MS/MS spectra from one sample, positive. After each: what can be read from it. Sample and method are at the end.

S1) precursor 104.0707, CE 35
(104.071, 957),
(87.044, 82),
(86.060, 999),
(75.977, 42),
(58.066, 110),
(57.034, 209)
[M+H]+ of C4H9NO2; best candidate, uncertain: 3-aminoisobutanoic acid, CC(CN)C(=O)O. Observed at 16.8 min.
Possible structures for C4H9NO2 [M+H]+ (probability): 3-aminoisobutanoic acid, CC(CN)C(=O)O, p=0.62; none of these, p=0.38
Assigned peaks: m/z 57.034 C3H5O+ (loss of CH5NO); m/z 58.066 C3H8N+ (loss of CH2O2); m/z 86.060 C4H8NO+ (loss of H2O); m/z 87.044 C4H7O2+ (loss of NH3); m/z 104.071 precursor

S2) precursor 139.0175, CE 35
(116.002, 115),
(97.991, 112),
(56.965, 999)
Probably not a sample metabolite as such: calcium adduct ion, CaC4H7N2O+. A better scan would help confirm this. Observed at 16.8 min.

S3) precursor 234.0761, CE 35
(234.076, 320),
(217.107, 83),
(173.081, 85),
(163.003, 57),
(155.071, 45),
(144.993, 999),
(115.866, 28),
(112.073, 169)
[M+Na]+ of C7H17NO4S; best candidate, uncertain: C[N+](C)(CCO)CCCS(=O)(=O)[O-]. Likely class: Organic sulfonic acids and derivatives. Observed at 17.0 min.
Possible structures for C7H17NO4S [M+Na]+ (probability): C[N+](C)(CCO)CCCS(=O)(=O)[O-], p=0.59; none of these, p=0.41
Assigned peaks: m/z 112.073 C4H11NNaO+; m/z 144.993 C3H6NaO3S+ (loss of C4H11NO); m/z 163.003 C3H8NaO4S+ (loss of C4H9N); m/z 234.076 precursor

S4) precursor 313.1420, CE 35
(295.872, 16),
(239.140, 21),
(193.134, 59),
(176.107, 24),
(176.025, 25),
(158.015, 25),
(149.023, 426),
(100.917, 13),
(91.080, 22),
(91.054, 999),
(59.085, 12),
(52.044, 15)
Likely Benzyl butyl phthalate, CCCCOC(=O)c1ccccc1C(=O)OCc1ccccc1 or a close isomer (C19H20O4, [M+H]+). Observed at 16.9 min.
Possible structures for C19H20O4 [M+H]+ (probability): Benzyl butyl phthalate, CCCCOC(=O)c1ccccc1C(=O)OCc1ccccc1, p=0.86; none of these, p=0.14
Assigned peaks: m/z 91.054 C7H7+; m/z 149.023 C8H5O3+

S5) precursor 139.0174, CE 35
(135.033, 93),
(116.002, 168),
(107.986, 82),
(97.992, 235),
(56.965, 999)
Probably not a sample metabolite as such: calcium adduct ion, CaC4H7N2O+. A better scan would help confirm this. Observed at 17.3 min.

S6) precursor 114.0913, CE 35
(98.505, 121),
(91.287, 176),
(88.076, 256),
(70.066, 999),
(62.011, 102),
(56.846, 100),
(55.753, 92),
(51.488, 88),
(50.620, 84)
Composition C6H12NO+; not identified further. The spectrum may be mixed. Observed at 17.3 min.
Possible structures for C6H11NO [M+H]+ (probability): 2,4,5-trimethyl-2,5-dihydro-1,3-oxazole, CC1=NC(C)OC1C, p=0.26; none of these, p=0.74
Assigned peaks: m/z 70.066 C4H8N+ (loss of C2H4O); m/z 88.076 C4H10NO+ (loss of C2H2)

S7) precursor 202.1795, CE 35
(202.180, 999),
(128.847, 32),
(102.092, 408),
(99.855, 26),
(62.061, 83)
[M+H]+ of C11H23NO2, probably 4-Hydroxy-1-(2-hydroxyethyl)-2,2,6,6-tetramethylpiperidine, CC1(C)CC(O)CC(C)(C)N1CCO. Observed at 16.9 min.
Possible structures for C11H23NO2 [M+H]+ (probability): 4-Hydroxy-1-(2-hydroxyethyl)-2,2,6,6-tetramethylpiperidine, CC1(C)CC(O)CC(C)(C)N1CCO, p=0.77; 1-(methoxymethyl)-2,2,6,6-tetramethylpiperidin-4-ol, COCN1C(C)(C)CC(O)CC1(C)C, p=0.03; none of these, p=0.20
Assigned peaks: m/z 62.061 C2H8NO+; m/z 102.092 C5H12NO+; m/z 202.180 precursor

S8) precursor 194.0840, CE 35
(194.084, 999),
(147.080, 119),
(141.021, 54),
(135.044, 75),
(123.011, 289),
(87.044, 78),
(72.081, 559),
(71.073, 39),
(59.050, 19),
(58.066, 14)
Ion formula probably C7H16NO3S+. Observed at 17.6 min.
Assigned peaks: m/z 72.081 C4H10N+; m/z 87.044 C4H7O2+; m/z 123.011 C3H7O3S+ (loss of C4H9N); m/z 194.084 precursor

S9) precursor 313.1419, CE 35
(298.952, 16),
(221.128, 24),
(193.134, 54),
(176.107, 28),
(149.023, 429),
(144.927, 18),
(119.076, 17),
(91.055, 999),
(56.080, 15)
Likely Benzyl butyl phthalate, CCCCOC(=O)c1ccccc1C(=O)OCc1ccccc1 or a close isomer (C19H20O4, [M+H]+). Likely class: Benzene and substituted derivatives. Observed at 17.3 min.
Possible structures for C19H20O4 [M+H]+ (probability): Benzyl butyl phthalate, CCCCOC(=O)c1ccccc1C(=O)OCc1ccccc1, p=0.86; none of these, p=0.14
Assigned peaks: m/z 91.055 C7H7+; m/z 149.023 C8H5O3+

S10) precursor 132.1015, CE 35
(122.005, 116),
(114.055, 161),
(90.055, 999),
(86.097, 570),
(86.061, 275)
Likely formula C6H13NO2 ([M+H]+, ion C6H14NO2+). Likely class: Carboxylic acids and derivatives. The spectrum may be mixed. Observed at 17.0 min.
Possible structures for C6H13NO2 [M+H]+ (probability): 2-(propan-2-ylamino)propanoic acid, CC(C)NC(C)C(=O)O, p=0.11; N-propoxypropanamide, CCCONC(=O)CC, p=0.03; none of these, p=0.86
Assigned peaks: m/z 86.061 C4H8NO+ (loss of C2H6O); m/z 86.097 C5H12N+ (loss of CH2O2); m/z 90.055 C3H8NO2+ (loss of C3H6)

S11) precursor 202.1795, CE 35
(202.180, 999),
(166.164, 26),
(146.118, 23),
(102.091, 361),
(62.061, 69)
[M+H]+ of C11H23NO2, probably 4-Hydroxy-1-(2-hydroxyethyl)-2,2,6,6-tetramethylpiperidine, CC1(C)CC(O)CC(C)(C)N1CCO. Likely class: Piperidines. Observed at 17.3 min.
Possible structures for C11H23NO2 [M+H]+ (probability): 4-Hydroxy-1-(2-hydroxyethyl)-2,2,6,6-tetramethylpiperidine, CC1(C)CC(O)CC(C)(C)N1CCO, p=0.78; 1-(2-hydroxyethyl)-2,2,5,6-tetramethylpiperidin-4-ol, CC1C(O)CC(C)(C)N(CCO)C1C, p=0.04; 1-(2-hydroxyethyl)-2,2,5,5-tetramethylpiperidin-4-ol, CC1(C)CN(CCO)C(C)(C)CC1O, p=0.04; none of these, p=0.14
Assigned peaks: m/z 62.061 C2H8NO+; m/z 102.091 C5H12NO+; m/z 146.118 C7H16NO2+ (loss of C4H8); m/z 202.180 precursor

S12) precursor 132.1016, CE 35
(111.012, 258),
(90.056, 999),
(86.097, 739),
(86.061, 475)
Likely formula C6H13NO2 ([M+H]+, ion C6H14NO2+). The spectrum may be mixed. Observed at 17.5 min.
Assigned peaks: m/z 86.061 C4H8NO+ (loss of C2H6O); m/z 86.097 C5H12N+ (loss of CH2O2); m/z 90.056 C3H8NO2+ (loss of C3H6)

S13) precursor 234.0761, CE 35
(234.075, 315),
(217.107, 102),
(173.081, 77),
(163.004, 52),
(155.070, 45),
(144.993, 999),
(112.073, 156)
[M+Na]+ of C7H17NO4S; best candidate, uncertain: C[N+](C)(CCO)CCCS(=O)(=O)[O-]. Observed at 16.6 min.
Possible structures for C7H17NO4S [M+Na]+ (probability): C[N+](C)(CCO)CCCS(=O)(=O)[O-], p=0.59; none of these, p=0.41
Assigned peaks: m/z 112.073 C4H11NNaO+; m/z 144.993 C3H6NaO3S+ (loss of C4H11NO); m/z 163.004 C3H8NaO4S+ (loss of C4H9N); m/z 234.075 precursor

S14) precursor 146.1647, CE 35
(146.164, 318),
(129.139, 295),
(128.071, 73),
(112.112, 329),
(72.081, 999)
Likely spermidine, NCCCCNCCCN or a close isomer (C7H19N3, [M+H]+). Observed at 17.4 min.
Possible structures for C7H19N3 [M+H]+ (probability): spermidine, NCCCCNCCCN, p=0.39; none of these, p=0.61
Assigned peaks: m/z 72.081 C4H10N+ (loss of C3H10N2); m/z 129.139 C7H17N2+ (loss of NH3); m/z 146.164 precursor

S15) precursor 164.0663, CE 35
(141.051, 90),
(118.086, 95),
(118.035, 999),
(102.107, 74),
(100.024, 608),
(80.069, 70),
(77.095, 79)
Probably not a sample metabolite as such: magnesium adduct ion, MgC6H10N3O+. Observed at 16.7 min.

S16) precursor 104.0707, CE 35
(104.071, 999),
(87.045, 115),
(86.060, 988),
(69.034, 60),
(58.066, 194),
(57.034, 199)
[M+H]+ of C4H9NO2; best candidate, uncertain: 3-aminoisobutanoic acid, CC(CN)C(=O)O. Observed at 17.2 min.
Possible structures for C4H9NO2 [M+H]+ (probability): 3-aminoisobutanoic acid, CC(CN)C(=O)O, p=0.62; none of these, p=0.38
Assigned peaks: m/z 58.066 C3H8N+ (loss of CH2O2); m/z 86.060 C4H8NO+ (loss of H2O); m/z 87.045 C4H7O2+ (loss of NH3); m/z 104.071 precursor

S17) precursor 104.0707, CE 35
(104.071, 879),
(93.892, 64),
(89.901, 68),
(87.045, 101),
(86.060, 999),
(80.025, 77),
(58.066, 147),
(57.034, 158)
[M+H]+ of C4H9NO2; best candidate, uncertain: 3-aminoisobutanoic acid, CC(CN)C(=O)O. Observed at 17.6 min.
Possible structures for C4H9NO2 [M+H]+ (probability): 3-aminoisobutanoic acid, CC(CN)C(=O)O, p=0.62; none of these, p=0.38
Assigned peaks: m/z 57.034 C3H5O+ (loss of CH5NO); m/z 58.066 C3H8N+ (loss of CH2O2); m/z 86.060 C4H8NO+ (loss of H2O); m/z 87.045 C4H7O2+ (loss of NH3); m/z 104.071 precursor

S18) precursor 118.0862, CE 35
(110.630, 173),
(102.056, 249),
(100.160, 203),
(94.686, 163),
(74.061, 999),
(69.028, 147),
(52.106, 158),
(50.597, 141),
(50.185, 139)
Composition C5H12NO2+; not identified further. Observed at 16.7 min.
Assigned peaks: m/z 74.061 C3H8NO+ (loss of C2H4O); m/z 102.056 C4H8NO2+ (loss of CH4)

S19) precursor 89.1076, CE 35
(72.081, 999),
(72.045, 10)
[M+H]+ of C4H12N2, probably Putrescine, NCCCCN. Observed at 16.6 min.
Possible structures for C4H12N2 [M+H]+ (probability): Putrescine, NCCCCN, p=0.90; none of these, p=0.10
Assigned peaks: m/z 72.081 C4H10N+ (loss of NH3)

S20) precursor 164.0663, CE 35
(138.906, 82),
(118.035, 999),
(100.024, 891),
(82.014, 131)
Probably not a sample metabolite as such: magnesium adduct ion, MgC6H10N3O+. Observed at 17.1 min.

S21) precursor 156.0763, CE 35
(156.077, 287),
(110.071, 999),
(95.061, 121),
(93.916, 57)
Likely formula C6H9N3O2 ([M+H]+, ion C6H10N3O2+). Observed at 16.5 min.
Possible structures for C6H9N3O2 [M+H]+ (probability): histidine, NC(Cc1c[nH]cn1)C(=O)O, p=0.32; 3-Imidazolyl-alanine, NC(Cc1ncc[nH]1)C(=O)O, p=0.09; Cc1ncc(N)n1CC(=O)O (in silico), p=0.03; none of these, p=0.56
Assigned peaks: m/z 95.061 C5H7N2+ (loss of CH3NO2); m/z 110.071 C5H8N3+ (loss of CH2O2); m/z 156.077 precursor

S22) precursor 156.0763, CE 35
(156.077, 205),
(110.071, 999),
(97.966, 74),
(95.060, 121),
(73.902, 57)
Likely formula C6H9N3O2 ([M+H]+, ion C6H10N3O2+). Observed at 16.9 min.
Possible structures for C6H9N3O2 [M+H]+ (probability): histidine, NC(Cc1c[nH]cn1)C(=O)O, p=0.38; Cc1ncc(N)n1CC(=O)O (in silico), p=0.05; 3-(1-Pyrazolyl)-alanine, NC(Cn1cccn1)C(=O)O, p=0.04; none of these, p=0.53
Assigned peaks: m/z 95.060 C5H7N2+ (loss of CH3NO2); m/z 110.071 C5H8N3+ (loss of CH2O2); m/z 156.077 precursor

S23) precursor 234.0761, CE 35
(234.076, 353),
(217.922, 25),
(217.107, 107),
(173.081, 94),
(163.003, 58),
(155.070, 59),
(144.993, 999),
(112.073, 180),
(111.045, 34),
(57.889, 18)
[M+Na]+ of C7H17NO4S; best candidate, uncertain: C[N+](C)(CCO)CCCS(=O)(=O)[O-]. Likely class: Organic sulfonic acids and derivatives. Observed at 17.4 min.
Possible structures for C7H17NO4S [M+Na]+ (probability): C[N+](C)(CCO)CCCS(=O)(=O)[O-], p=0.59; none of these, p=0.41
Assigned peaks: m/z 112.073 C4H11NNaO+; m/z 144.993 C3H6NaO3S+ (loss of C4H11NO); m/z 163.003 C3H8NaO4S+ (loss of C4H9N); m/z 234.076 precursor

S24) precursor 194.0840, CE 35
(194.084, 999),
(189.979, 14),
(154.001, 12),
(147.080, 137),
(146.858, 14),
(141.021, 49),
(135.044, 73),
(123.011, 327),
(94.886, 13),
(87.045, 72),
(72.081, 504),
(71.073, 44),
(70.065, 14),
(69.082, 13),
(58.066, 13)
Ion formula probably C7H16NO3S+. Observed at 16.7 min.
Assigned peaks: m/z 72.081 C4H10N+; m/z 87.045 C4H7O2+; m/z 123.011 C3H7O3S+ (loss of C4H9N); m/z 194.084 precursor

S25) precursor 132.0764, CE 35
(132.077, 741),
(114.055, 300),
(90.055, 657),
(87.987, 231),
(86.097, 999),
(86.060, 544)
Small ions: 90.055 C3H8NO2+, 86.060 C4H8NO+. Formula: undetermined. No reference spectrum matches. The spectrum may be mixed. Observed at 16.6 min.

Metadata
Sample origin: Mus musculus
Mass spectrometer: Thermo Q Exactive Orbitrap
Preparation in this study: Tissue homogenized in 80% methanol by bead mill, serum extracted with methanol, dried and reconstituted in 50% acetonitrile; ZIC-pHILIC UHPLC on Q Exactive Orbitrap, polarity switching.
Time: embryonic day 15
Health: normal pregnancy (euglycemic)
Material: fetal brain
Treatment: 13C-glucose infusion of dam for 3 hours
Genotype: wild type dam
Data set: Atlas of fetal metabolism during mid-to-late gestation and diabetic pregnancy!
